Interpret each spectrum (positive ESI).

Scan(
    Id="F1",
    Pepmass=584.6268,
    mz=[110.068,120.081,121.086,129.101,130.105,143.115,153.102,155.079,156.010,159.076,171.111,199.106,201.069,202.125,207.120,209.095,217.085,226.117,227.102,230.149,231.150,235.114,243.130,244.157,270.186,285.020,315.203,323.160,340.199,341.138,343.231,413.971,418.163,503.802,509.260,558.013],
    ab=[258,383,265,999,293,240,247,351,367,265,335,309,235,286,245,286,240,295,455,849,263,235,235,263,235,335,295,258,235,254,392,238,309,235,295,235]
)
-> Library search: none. No formula scored well. Low-mass fragments fit 159.076 C6H11N2O3+, 121.086 C5H13O3+, 120.081 C8H10N+. Often a marker: 120.081 (phenylalanine immonium); isomers are possible. Observed at 3.6 min.

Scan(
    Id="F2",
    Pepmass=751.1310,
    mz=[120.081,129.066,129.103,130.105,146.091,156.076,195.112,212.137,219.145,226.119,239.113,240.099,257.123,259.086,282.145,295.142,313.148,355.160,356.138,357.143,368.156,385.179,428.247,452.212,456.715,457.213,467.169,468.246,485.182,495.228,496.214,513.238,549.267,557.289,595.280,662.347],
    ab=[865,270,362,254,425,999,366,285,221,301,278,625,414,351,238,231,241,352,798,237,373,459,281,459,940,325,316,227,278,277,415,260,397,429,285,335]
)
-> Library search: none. No formula scored well. Low-mass fragments fit 146.091 C5H12N3O2+, 129.103 C6H13N2O+, 120.081 C8H10N+. Often a marker: 120.081 (phenylalanine immonium); isomers are possible. Observed at 3.7 min.

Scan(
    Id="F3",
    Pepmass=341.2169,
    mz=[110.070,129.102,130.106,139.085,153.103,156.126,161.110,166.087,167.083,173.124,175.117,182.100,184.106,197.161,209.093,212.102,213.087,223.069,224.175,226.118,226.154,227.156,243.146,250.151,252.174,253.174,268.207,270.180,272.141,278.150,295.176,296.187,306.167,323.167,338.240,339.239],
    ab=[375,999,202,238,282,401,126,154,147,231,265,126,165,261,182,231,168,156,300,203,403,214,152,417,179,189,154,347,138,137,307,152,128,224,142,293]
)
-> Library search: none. No formula scored well. Losses from the precursor: C2H6O to 295.176. Low-mass fragments fit 153.103 C8H13N2O+. Observed at 3.8 min.

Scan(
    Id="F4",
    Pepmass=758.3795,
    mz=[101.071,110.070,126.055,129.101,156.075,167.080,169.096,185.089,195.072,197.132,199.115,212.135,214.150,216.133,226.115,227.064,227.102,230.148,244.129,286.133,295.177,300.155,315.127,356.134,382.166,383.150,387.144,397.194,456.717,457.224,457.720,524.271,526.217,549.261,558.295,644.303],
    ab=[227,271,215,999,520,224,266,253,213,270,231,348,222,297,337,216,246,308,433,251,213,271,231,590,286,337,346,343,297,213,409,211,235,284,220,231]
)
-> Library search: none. No formula scored well. Low-mass fragments fit 101.071 C4H9N2O+. Observed at 3.9 min.

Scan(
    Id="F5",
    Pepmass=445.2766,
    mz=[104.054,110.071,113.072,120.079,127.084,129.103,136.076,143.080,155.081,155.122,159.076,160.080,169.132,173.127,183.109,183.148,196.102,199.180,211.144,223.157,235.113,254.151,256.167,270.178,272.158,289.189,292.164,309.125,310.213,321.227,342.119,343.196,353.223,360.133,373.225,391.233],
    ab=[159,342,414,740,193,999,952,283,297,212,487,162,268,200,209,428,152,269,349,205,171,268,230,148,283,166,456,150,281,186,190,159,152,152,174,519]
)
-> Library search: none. No formula scored well. Low-mass fragments fit 129.103 C6H13N2O+, 113.072 C5H9N2O+. Observed at 4.0 min.

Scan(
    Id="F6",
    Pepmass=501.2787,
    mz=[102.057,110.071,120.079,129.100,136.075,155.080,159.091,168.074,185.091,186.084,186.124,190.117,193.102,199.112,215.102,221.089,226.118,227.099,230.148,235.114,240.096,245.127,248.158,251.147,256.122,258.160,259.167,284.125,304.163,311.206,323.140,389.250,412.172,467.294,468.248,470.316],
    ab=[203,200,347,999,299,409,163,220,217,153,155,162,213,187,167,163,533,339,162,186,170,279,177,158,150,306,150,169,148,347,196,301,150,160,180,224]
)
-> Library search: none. No formula scored well. Low-mass fragments fit 159.091 C10H11N2+. Often a marker: 159.091 (tryptophan immonium); isomers are possible. Observed at 4.1 min.

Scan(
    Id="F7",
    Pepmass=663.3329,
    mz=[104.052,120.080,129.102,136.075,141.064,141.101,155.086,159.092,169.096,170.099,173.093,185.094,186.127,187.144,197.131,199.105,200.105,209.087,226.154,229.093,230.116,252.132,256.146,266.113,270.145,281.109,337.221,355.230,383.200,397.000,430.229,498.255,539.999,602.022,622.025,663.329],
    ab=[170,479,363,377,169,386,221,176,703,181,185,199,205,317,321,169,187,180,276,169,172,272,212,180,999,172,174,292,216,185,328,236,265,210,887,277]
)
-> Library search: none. No formula scored well. Low-mass fragments fit 155.086 C12H11+, 120.080 C8H10N+. Often a marker: 120.080 (phenylalanine immonium); isomers are possible. Observed at 4.2 min.

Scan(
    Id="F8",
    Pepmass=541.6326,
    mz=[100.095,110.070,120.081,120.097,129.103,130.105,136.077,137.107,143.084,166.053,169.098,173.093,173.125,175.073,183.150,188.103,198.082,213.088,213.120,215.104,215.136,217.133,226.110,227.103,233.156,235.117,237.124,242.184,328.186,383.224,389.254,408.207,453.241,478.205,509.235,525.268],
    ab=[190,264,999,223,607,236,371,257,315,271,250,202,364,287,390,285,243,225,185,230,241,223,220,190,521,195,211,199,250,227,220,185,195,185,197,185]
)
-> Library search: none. No formula scored well. Low-mass fragments fit 137.107 C8H13N2+, 129.103 C6H13N2O+, 120.081 C8H10N+. Often a marker: 120.081 (phenylalanine immonium); isomers are possible. Observed at 4.2 min.

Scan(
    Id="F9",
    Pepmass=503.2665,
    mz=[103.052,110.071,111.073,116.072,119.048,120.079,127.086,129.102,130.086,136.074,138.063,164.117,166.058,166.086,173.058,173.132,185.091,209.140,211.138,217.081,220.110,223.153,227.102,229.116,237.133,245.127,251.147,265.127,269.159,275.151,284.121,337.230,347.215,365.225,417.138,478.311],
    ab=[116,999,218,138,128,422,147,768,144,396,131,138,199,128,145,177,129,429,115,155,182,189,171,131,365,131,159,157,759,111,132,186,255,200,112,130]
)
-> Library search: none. No formula scored well. Low-mass fragments fit 173.132 C13H17+. Observed at 4.2 min.

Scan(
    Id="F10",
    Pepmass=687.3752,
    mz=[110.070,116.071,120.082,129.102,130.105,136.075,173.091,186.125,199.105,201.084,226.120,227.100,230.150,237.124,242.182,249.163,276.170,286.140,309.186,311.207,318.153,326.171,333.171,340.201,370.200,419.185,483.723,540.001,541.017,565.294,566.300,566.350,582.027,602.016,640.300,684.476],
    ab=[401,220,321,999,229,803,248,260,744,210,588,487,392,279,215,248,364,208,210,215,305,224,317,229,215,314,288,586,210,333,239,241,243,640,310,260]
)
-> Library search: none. No formula scored well. Low-mass fragments fit 120.082 C8H10N+, 116.071 C5H10NO2+. Often a marker: 120.082 (phenylalanine immonium); isomers are possible. Observed at 4.4 min.

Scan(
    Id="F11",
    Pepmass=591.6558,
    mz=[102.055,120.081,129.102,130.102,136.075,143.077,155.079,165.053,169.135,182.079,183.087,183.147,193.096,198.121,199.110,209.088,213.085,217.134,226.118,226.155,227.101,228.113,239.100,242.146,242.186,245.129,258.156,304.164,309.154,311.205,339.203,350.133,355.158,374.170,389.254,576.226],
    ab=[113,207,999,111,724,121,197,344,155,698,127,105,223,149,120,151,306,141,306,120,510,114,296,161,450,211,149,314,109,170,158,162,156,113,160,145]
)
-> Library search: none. No formula scored well. Low-mass fragments fit 120.081 C8H10N+, 102.055 C4H8NO2+. Often a marker: 120.081 (phenylalanine immonium); isomers are possible. Observed at 4.4 min.

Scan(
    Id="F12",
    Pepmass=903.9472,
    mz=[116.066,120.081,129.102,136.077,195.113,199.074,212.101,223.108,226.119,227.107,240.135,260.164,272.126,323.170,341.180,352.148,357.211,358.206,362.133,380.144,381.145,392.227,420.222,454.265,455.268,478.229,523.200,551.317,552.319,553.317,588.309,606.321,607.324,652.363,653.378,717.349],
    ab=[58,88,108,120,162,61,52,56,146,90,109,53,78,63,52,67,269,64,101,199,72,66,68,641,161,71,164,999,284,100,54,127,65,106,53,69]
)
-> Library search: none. No formula scored well. Low-mass fragments fit 120.081 C8H10N+. Observed at 4.5 min.

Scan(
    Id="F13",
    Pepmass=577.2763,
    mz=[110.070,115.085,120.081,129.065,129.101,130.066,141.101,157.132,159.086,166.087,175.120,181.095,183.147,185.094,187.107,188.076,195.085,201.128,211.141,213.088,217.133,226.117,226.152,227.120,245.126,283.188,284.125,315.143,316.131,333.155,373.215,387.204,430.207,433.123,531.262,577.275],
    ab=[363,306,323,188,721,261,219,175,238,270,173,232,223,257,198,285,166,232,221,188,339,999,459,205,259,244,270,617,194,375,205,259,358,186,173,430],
    label=["","","C8H10N+","C5H9N2O2+","C6H13N2O+","","C7H13N2O+","","C5H11N4O2+","C9H12NO2+","","","","","C8H15N2O3+","","C7H15O6+","C14H17O+","C9H17N5O+•","","C13H17N2O+","C10H16N3O3+","C6H20N5O4+","","","","","C16H19N4O3+","","C16H21N4O4+","","","C21H28N5O5+ loss of C9H9NO","C21H17N6O5+ loss of C9H20O","","precursor"]
)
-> Best ion formula, uncertain: C30H37N6O6+. Observed at 4.5 min.

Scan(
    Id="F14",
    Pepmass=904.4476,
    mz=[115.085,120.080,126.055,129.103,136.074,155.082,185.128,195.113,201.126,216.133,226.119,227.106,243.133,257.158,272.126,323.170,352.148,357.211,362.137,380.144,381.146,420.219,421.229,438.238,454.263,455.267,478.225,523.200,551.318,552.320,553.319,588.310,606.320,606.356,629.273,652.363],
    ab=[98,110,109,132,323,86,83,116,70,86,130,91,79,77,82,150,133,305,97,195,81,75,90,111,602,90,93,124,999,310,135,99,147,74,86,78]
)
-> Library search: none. No formula scored well. Low-mass fragments fit 129.103 C6H13N2O+, 120.080 C8H10N+. Observed at 4.5 min.

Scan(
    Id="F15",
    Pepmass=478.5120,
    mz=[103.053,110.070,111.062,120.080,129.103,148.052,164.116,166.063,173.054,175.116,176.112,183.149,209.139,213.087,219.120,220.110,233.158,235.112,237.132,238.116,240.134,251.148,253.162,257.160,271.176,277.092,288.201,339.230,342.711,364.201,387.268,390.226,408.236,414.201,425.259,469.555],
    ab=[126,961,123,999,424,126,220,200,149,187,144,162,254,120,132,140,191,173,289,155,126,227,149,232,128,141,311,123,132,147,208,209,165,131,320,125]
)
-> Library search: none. No formula scored well. Low-mass fragments fit 173.054 C6H9N2O4+, 129.103 C6H13N2O+. Observed at 4.5 min.

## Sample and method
Organism or sample type: Homo sapiens
Instrument: maXis
Preparation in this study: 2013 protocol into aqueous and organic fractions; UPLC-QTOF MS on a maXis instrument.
Method: aqueous extract, maXis
Material: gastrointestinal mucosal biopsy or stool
Data set: Human dataset
Keywords: Human, Gastrointestinal tract
Accession: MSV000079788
